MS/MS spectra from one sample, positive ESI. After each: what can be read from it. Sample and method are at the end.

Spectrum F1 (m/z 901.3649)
vs >60% at m/z 901.3630 [C48H54N4NaO12+ (precursor)].
m 5-25% at m/z 595.2052	147.0441 [C9H7O2+]	162.0554 [C9H8NO2+].
w <5% at m/z 207.0652	177.0545 [C10H9O3+]	146.0600 [C9H8NO+]	487.1859	199.0393 [C12H7O3+]	109.0298	190.0521	127.0406	213.1306	181.0521 [C12H7NO+•]	609.2374	242.0823 [C14H12NO3+]	596.2168	175.0407	331.0592	131.0505	397.1335	885.3408 [C48H52N3NaO12+•]	419.1619	637.2260	610.2332	119.0505	121.0294 [C7H5O2+]	345.0782	174.0573	208.0639 [C13H8N2O+•]	161.0615	167.0729 [C12H9N+•]	145.0305	287.1409	204.1036	256.0964 [C15H14NO3+].
Result: Best ion formula, uncertain: C48H54N4NaO12+. This ion alone may not settle the call. tR 3.5 min.

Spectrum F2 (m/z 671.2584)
vs >60% at m/z 671.2580 [C35H40N2NaO10+ (precursor)].
m 5-25% at m/z 85.0286 [C4H5O2+]	145.0497 [C6H9O4+]	141.0200	177.0548 [C10H9O3+]	127.0390 [C6H7O3+]	147.0444 [C9H7O2+]	162.0570	146.0618	97.0294 [C5H5O2+]	213.1302	207.0678 [C14H9NO+•]	86.0970 [C5H12N+].
w <5% at m/z 163.0622	109.0292 [C6H5O2+]	159.0305	81.0342 [C5H5O+]	95.0860 [C7H11+]	145.0297	317.2150 [C23H27N+•]	177.0424 [C10H6N2Na+]	346.0478	174.0566	204.1040	131.0503	119.0506	447.3559	348.2004	344.0954 [C12H19NNaO9+]	493.4196	192.0680	134.1231	265.0884 [C8H18NaO8+]	79.0547 [C6H7+]	153.0553 [C8H9O3+]	178.8945.
Result: Ion C35H40N2NaO10+, likely [M+Na]+ of C35H40N2O10; structure open. This ion alone may not settle the call. tR 3.5 min.

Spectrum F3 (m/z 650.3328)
vs >60% at m/z 293.2105 [C18H29O3+].
s 25-60% at m/z 151.1117 [C10H15O+].
m 5-25% at m/z 179.0484	294.2138	308.0903	173.1173 [C9H17O3+]	109.1012 [C8H13+]	162.0220 [C5H8NO3S+]	137.0961 [C9H13O+]	177.1274 [C12H17O+]	155.1066 [C9H15O2+]	76.0217 [C2H6NS+]	275.2001 [C18H27O2+]	177.0329	99.0804 [C6H11O+]	233.0592.
w <5% at m/z 152.1152	95.0855 [C7H11+]	119.0855 [C9H11+]	187.1327 [C10H19O3+].
Result: Best ion formula, uncertain: C29H52N3O11S+. This ion alone may not settle the call. tR 3.6 min.

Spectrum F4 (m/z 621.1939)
vs >60% at m/z 205.0471 [C9H10NaO4+]	250.0810 [C11H15NaO5+•]	295.2259.
s 25-60% at m/z 393.0940 [C20H18NaO7+]	233.0785 [C11H14NaO4+]	296.2300	277.2159	251.0872	230.0550 [C11H11NaO4+•].
m 5-25% at m/z 410.1338	308.0898 [C15H16O7+•]	394.0984	179.0484 [C13H7O+]	278.2189	147.0440 [C9H7O2+]	206.0504	177.0561	209.0841	162.0239	231.0641	213.0556 [C13H9O3+]	151.1136	235.0612 [C12H11O5+]	395.1141	411.1456	86.0972	186.0313	169.0279	76.0224	392.1280.
w <5% at m/z 145.0299	95.0862 [C7H11+].
Result: Ion C31H34NaO12+, likely [M+Na]+ of C31H34O12; structure open. This scan alone may not settle the call. tR 3.6 min.
Possible structures for C31H34O12 [M+Na]+ (probability): COc1cc(C(O)C(CO)Oc2c(OC)cc(C3Oc4c(O)cc(C=CC=O)cc4C3CO)cc2OC)cc(OC)c1O (in silico) (11%) | COc1cc(C(O)C(CO)Oc2c(OC)cc(C3Oc4c(OC)cc(C=CC(=O)O)cc4C3CO)cc2OC)ccc1O (in silico) (3%) | other (86%)

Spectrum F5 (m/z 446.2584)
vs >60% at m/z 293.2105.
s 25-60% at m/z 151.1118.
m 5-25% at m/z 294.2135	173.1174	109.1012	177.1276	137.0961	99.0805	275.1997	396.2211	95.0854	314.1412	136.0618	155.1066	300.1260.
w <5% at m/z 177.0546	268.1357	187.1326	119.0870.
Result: Small ions: 109.1012 C8H13+, 95.0854 C7H11+. tR 3.6 min.

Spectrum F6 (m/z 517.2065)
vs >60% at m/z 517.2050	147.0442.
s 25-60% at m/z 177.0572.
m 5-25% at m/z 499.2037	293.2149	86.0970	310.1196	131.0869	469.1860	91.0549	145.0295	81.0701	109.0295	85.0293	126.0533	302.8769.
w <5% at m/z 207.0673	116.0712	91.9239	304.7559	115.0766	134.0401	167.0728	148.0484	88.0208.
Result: Small ions: 116.0712 C5H10NO2+, 91.0549 C7H7+, 86.0970 C5H12N+, 85.0293 C4H5O2+, 81.0701 C6H9+. tR 3.6 min.

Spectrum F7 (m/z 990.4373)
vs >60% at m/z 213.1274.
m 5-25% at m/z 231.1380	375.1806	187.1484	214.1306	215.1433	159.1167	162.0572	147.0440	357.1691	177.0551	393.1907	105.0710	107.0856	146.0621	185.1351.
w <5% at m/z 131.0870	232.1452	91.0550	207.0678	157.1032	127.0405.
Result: Small ions: 159.1167 C12H15+, 107.0856 C8H11+. tR 3.6 min.

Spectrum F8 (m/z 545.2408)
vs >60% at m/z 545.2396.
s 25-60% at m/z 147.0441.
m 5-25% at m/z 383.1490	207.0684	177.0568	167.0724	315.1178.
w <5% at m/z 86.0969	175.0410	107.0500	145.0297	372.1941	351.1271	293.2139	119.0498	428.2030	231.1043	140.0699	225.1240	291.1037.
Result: Candidate ion formulas, none certain: C33H34N2NaO4+, score 0.51. Top candidate: [M+Na]+ of C33H34N2O4. If C33H34N2NaO4+: main product ions: 428.2030 C31H26NO+, 315.1178 C25H15+, 147.0441 C9H7O2+, 140.0699 C7H10NO2+, 119.0498 C8H7O+, 107.0500 C7H7O+, 86.0969 C5H12N+. tR 3.7 min.

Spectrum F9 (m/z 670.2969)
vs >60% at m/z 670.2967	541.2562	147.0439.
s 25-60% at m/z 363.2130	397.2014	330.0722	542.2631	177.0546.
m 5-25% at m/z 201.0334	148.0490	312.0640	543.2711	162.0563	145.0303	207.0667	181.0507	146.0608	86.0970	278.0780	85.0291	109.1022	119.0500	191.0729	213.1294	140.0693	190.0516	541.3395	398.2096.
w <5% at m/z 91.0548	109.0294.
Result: Neutral losses: C5H7NO3 to 541.2562. Small ions: 109.0294 C6H5O2+, 91.0548 C7H7+, 86.0970 C5H12N+, 85.0291 C4H5O2+. tR 3.7 min.

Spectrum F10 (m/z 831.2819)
vs >60% at m/z 175.0366 [C8H8NaO3+].
s 25-60% at m/z 831.2819 [C42H48NaO16+ (precursor)].
m 5-25% at m/z 205.0474 [C9H10NaO4+]	453.1517	147.0440 [C9H7O2+]	177.0547 [C10H9O3+]	440.1512	439.1437	176.0426	204.1044	162.0568.
w <5% at m/z 127.0402	483.1662	146.0611	207.0671.
Result: Best ion formula, uncertain: C42H48NaO16+. The call may need more than this one scan. tR 3.7 min.
Possible structures for C42H48O16 [M+Na]+ (probability): COc1cc(C(O)C(CO)Oc2c(OC)cc(C(O)C(CO)Oc3c(OC)cc(C4Oc5c(OC)cc(C=CC=O)cc5C4CO)cc3OC)cc2OC)ccc1O (13%) | COc1cc(C(O)C(CO)Oc2c(OC)cc(C3Oc4c(OC)cc(C=CC=O)cc4C3CO)cc2OC)ccc1OC(CO)C(O)c1cc(OC)c(O)c(OC)c1 (in silico) (4%) | other (83%)

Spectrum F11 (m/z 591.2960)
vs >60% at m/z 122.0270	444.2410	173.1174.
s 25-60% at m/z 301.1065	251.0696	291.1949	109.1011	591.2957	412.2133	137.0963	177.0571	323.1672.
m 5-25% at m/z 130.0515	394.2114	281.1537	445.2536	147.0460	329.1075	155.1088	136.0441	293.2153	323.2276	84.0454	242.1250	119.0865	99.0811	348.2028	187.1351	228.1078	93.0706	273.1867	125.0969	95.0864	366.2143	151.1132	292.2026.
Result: Small ions: 125.0969 C8H13O+, 119.0865 C9H11+, 109.1011 C8H13+, 99.0811 C6H11O+, 95.0864 C7H11+, 93.0706 C7H9+, 84.0454 C4H6NO+. tR 3.7 min.

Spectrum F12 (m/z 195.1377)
vs >60% at m/z 178.0498	150.0551	81.0700 [C6H9+].
s 25-60% at m/z 135.0440	93.0699 [C7H9+]	113.9637	135.1169 [C10H15+ (loss of C2H4O2)]	133.1012 [C10H13+ (loss of C2H6O2)].
m 5-25% at m/z 107.0855 [C8H11+ (loss of C4H8O2)]	195.1407	95.0856 [C7H11+]	149.1326 [C11H17+ (loss of CH2O2)]	131.9743	79.0544 [C6H7+]	140.0706	91.0543 [C7H7+]	159.1170 [C12H15+ (loss of 2 H2O)]	177.1273 [C12H17O+ (loss of H2O)]	131.0856 [C10H11+ (loss of C2H8O2)]	117.0699 [C9H9+ (loss of C3H10O2)]	177.0546	136.0475	83.0856 [C6H11+]	97.0649 [C6H9O+ (loss of C6H10O)]	95.0491 [C6H7O+]	121.1013 [C9H13+ (loss of C3H6O2)]	179.0539	105.0699 [C8H9+ (loss of C4H10O2)]	145.0283	107.0492 [C7H7O+ (loss of C5H12O)]	122.0600	111.0804 [C7H11O+ (loss of C5H8O)]	151.0584	139.0629	81.0337 [C5H5O+]	83.0493 [C5H7O+].
Result: Ion C12H19O2+, likely [M+H]+ of C12H18O2; structure open. tR 3.8 min.
Possible structures for C12H18O2 [M+H]+ (probability): C=C(C)C1CC=C(C)C(OC(C)=O)C1 (8%) | 5,9-dimethyldeca-2,4,8-trienoic acid, CC(C)=CCCC(C)=CC=CC(=O)O (4%) | other (88%)

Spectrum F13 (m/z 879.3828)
vs >60% at m/z 177.0547 [C10H9O3+].
m 5-25% at m/z 145.0285 [C9H5O2+]	439.1863 [C24H27N2O6+]	351.0863	703.3335 [C38H47N4O9+]	325.1071	265.1542 [C14H21N2O3+]	178.0580	704.3370	422.1600 [C24H24NO6+]	308.0674 [C16H10N3O4+]	291.1334 [C15H19N2O4+]	440.1906	307.0963	352.0894.
w <5% at m/z 207.0653 [C11H11O4+]	248.1277 [C14H18NO3+]	463.1832.
Result: Ion C48H55N4O12+, likely [M+H]+ of C48H54N4O12; structure open. tR 3.8 min.

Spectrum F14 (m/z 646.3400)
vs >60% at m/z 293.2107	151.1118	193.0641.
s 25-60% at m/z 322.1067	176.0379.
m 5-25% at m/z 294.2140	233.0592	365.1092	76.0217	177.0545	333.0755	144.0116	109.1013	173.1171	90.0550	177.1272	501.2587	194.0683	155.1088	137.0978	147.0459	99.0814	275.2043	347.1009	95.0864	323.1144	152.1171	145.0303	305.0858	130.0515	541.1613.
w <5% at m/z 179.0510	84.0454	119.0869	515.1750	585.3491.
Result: Small ions: 109.1013 C8H13+, 99.0814 C6H11O+, 95.0864 C7H11+, 90.0550 C3H8NO2+. tR 3.8 min.

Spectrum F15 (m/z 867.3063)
vs >60% at m/z 181.0496 [C9H9O4+].
s 25-60% at m/z 167.0703 [C9H11O3+]	641.2229 [C33H37O13+].
m 5-25% at m/z 385.1281 [C21H21O7+]	173.0598 [C11H9O2+]	225.0757 [C11H13O5+]	191.0703 [C11H11O3+]	642.2259	417.1537 [C22H25O8+]	182.0529	207.0653 [C11H11O4+]	233.0809 [C13H13O4+]	235.0963 [C13H15O4+]	357.1340 [C20H21O6+]	386.1328	165.0546 [C9H9O3+]	416.1466	177.0547 [C10H9O3+]	145.0646 [C10H9O+]	205.0858 [C12H13O3+]	137.0598 [C8H9O2+]	193.0496 [C10H9O4+]	153.0545 [C8H9O3+].
w <5% at m/z 387.1440 [C21H23O7+]	168.0738.
Result: Ion C44H51O18+, likely [M+H]+ of C44H50O18; structure open. tR 3.9 min.
Possible structures for C44H50O18 [M+H]+ (probability): COc1cc(C(=O)C(CO)Oc2c(OC)cc(C3OCC4C(c5cc(OC)c(OC(CO)C(=O)c6cc(OC)c(O)c(OC)c6)c(OC)c5)OCC34)cc2OC)cc(OC)c1O (in silico) (13%) | other (87%)

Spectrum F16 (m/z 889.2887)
vs >60% at m/z 664.2125	203.0315 [C9H8NaO4+]	219.0630 [C10H12NaO4+]	440.1436 [C22H25NaO8+•]	889.2892 [C44H50NaO18+ (precursor)].
s 25-60% at m/z 665.2170 [C33H38NaO13+]	439.1354	438.1283	204.0386 [C9H9NaO4+•].
m 5-25% at m/z 441.1483	231.0625 [C11H12NaO4+]	176.0445 [C8H9NaO3+•]	421.1252 [C22H22NaO7+]	409.1274	425.1194	230.0556 [C11H11NaO4+•]	217.0473 [C10H10NaO4+]	663.2053	666.2227	220.0664	410.1335	177.0548 [C10H9O3+]	511.1564 [C25H28NaO10+]	453.1529	422.1315	649.1876 [C32H34NaO13+]	248.0653	257.0785 [C13H14NaO4+]	859.2795 [C43H48NaO17+ (loss of CH2O)]	401.1194.
w <5% at m/z 286.0814	420.1167	469.1447	205.0475 [C9H10NaO4+]	287.0924 [C16H15O5+]	635.2229 [C36H36NaO9+].
Result: Ion C44H50NaO18+, likely [M+Na]+ of C44H50O18; structure open. Likely class: Furanoid lignans. tR 3.9 min.
Possible structures for C44H50O18 [M+Na]+ (probability): COc1cc(C(=O)C(CO)Oc2c(OC)cc(C3OCC4C(c5cc(OC)c(OC(CO)C(=O)c6cc(OC)c(O)c(OC)c6)c(OC)c5)OCC34)cc2OC)cc(OC)c1O (in silico) (20%) | other (80%)

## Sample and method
Organism or sample type: Zea mays
Acquired on: Q-Exactive
Preparation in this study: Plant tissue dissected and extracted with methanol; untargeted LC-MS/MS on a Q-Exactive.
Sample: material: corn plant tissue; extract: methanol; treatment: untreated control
Title: Corn-Bacillus Interaction V
